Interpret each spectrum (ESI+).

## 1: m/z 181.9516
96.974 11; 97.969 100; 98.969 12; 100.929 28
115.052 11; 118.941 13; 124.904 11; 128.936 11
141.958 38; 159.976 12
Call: Reads as inorganic or metal-containing ion. This scan alone may not settle the call. Retention 505 s.

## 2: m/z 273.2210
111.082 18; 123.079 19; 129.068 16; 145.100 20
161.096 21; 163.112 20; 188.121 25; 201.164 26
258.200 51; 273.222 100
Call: Composition C19H29O+; not identified further. Retention 646 s.

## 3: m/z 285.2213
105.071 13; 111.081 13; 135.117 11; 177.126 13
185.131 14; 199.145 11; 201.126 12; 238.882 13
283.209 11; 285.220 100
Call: Tentative composition C20H29O+. Retention 642 s.

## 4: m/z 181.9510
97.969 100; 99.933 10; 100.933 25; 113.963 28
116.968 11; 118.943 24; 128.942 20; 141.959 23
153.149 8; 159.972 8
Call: Reads as inorganic or metal-containing ion. Retention 772 s.

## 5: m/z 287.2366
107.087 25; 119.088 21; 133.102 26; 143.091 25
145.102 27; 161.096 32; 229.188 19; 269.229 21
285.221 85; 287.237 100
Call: Composition C20H31O+; not identified further. Retention 885 s.

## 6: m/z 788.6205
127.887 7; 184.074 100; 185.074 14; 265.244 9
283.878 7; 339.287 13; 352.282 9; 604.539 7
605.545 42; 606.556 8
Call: Ion C44H87NO8P+, likely [M+H]+ of C44H86NO8P; structure open. Likely class: Glycerophospholipids. This scan alone may not settle the call. Retention 685 s.
Assigned peaks: 352.282: C21H38NO3+; 339.287: C21H39O3+

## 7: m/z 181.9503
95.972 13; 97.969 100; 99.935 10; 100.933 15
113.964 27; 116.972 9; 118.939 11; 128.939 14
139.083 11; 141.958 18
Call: Reads as inorganic or metal-containing ion. Retention 513 s.

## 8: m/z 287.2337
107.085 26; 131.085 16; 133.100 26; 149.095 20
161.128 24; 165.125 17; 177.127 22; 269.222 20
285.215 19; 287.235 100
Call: Tentative composition C20H31O+. This scan alone may not settle the call. Retention 414 s.

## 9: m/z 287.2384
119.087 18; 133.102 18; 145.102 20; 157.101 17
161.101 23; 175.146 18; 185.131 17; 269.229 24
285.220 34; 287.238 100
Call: Composition C20H31O+; not identified further. Retention 655 s.

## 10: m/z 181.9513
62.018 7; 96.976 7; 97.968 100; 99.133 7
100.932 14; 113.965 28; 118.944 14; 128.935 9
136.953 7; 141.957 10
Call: Reads as inorganic or metal-containing ion. This scan alone may not settle the call. Retention 280 s.

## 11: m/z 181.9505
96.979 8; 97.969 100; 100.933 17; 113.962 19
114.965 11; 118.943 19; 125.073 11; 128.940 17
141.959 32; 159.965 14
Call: Reads as inorganic or metal-containing ion. Retention 293 s.

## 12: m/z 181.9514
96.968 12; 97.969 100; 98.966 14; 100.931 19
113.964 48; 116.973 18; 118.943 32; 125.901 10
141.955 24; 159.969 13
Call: Reads as inorganic or metal-containing ion. Retention 296 s.

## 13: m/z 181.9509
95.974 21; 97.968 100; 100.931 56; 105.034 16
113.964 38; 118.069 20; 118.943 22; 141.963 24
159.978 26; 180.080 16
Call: Reads as inorganic or metal-containing ion. This scan alone may not settle the call. Retention 259 s.

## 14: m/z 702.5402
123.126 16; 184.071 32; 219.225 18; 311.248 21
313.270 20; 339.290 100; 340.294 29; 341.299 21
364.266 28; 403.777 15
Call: Ion C39H77NO7P+, likely [M+H]+ of C39H76NO7P; structure open. Retention 181 s.

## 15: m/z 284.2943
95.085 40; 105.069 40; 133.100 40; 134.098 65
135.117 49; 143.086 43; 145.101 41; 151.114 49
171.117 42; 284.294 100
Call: Tentative composition C18H38NO+. This scan alone may not settle the call. Some main peaks are unassigned, so the spectrum may be mixed. Retention 894 s.

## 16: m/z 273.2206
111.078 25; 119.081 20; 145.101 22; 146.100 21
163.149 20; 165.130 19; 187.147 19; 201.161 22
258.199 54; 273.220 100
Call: Composition C19H29O+; not identified further. Retention 647 s.

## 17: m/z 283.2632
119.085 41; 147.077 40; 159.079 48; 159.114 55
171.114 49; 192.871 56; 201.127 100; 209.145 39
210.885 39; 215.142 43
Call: Tentative composition C18H35O2+. Some main peaks are unassigned, so the spectrum may be mixed. Retention 884 s.

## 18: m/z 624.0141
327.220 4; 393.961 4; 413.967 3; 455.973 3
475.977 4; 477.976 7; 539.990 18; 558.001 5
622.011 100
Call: Reads as inorganic or metal-containing ion. Retention 398 s.

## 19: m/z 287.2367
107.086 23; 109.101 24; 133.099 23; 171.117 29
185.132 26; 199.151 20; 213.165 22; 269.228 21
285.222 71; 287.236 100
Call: Composition C20H31O+; not identified further. Retention 646 s.

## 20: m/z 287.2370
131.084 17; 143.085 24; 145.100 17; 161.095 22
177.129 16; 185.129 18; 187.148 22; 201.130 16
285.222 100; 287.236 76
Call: Tentative composition C20H31O+. Retention 883 s.

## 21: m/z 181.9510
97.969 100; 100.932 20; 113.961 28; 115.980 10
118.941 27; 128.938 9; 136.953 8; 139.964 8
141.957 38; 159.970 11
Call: Reads as inorganic or metal-containing ion. Retention 524 s.

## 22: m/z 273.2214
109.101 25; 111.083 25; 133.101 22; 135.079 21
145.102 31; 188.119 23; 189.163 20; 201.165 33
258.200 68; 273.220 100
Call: Tentative composition C19H29O+. Retention 886 s.
Assigned peaks: 273.220: C19H29O+ precursor; 201.165: C15H21+; 189.163: C14H21+; 145.102: C11H13+; 135.079: C9H11O+; 133.101: C10H13+; 109.101: C8H13+

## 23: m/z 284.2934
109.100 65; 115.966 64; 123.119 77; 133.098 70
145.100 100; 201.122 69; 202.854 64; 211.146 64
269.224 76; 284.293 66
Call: Tentative composition C18H38NO+. Some main peaks are unassigned, so the spectrum may be mixed. Retention 418 s.

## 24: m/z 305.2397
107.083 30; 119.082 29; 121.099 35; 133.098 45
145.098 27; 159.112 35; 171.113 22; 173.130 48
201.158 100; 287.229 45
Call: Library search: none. No confident formula. Losses from the precursor: H2O to 287.229. Retention 398 s.

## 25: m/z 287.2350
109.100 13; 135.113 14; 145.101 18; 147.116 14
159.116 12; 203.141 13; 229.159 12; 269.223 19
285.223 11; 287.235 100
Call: Composition C20H31O+; not identified further. Retention 416 s.

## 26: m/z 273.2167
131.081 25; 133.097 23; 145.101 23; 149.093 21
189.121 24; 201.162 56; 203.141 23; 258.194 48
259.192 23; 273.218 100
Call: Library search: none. No confident formula. Retention 408 s.

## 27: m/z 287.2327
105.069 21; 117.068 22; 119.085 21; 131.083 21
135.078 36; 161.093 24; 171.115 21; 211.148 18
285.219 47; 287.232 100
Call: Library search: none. No confident formula. Retention 408 s.

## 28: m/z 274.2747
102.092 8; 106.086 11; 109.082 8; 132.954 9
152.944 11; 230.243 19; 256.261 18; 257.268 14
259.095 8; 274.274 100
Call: Tentative composition C16H36NO2+. Retention 837 s.

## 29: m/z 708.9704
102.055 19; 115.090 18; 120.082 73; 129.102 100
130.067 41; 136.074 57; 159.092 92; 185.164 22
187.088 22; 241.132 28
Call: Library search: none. No confident formula. By mass alone: 102.055 C4H8NO2+. Retention 578 s.

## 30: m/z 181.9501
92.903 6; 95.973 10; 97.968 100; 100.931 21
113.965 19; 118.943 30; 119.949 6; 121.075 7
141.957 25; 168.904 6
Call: Reads as inorganic or metal-containing ion. Retention 776 s.

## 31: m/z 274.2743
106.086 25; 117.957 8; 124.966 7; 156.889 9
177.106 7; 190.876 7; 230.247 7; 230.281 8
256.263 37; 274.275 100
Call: Tentative composition C16H36NO2+. Retention 357 s.

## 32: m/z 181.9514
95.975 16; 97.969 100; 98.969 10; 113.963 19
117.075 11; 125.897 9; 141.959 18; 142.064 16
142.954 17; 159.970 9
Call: Reads as inorganic or metal-containing ion. This scan alone may not settle the call. Retention 543 s.

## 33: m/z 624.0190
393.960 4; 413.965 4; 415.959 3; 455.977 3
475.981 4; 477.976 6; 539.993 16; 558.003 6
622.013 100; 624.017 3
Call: Reads as inorganic or metal-containing ion. Retention 399 s.

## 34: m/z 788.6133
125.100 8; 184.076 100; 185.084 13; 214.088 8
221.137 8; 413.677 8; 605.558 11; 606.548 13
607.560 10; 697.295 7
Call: Probably PC 36:1, C44H86NO8P, as [M+H]+. Retention 691 s.
Assigned peaks: 605.558: C36H78O4P+; 184.076: C12H10NO+

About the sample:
Acquired on: maXis
Study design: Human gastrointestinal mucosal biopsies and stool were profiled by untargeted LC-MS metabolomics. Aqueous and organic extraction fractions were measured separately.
Run type: blank
Method: aqueous extract, maXis
Data set: Human dataset
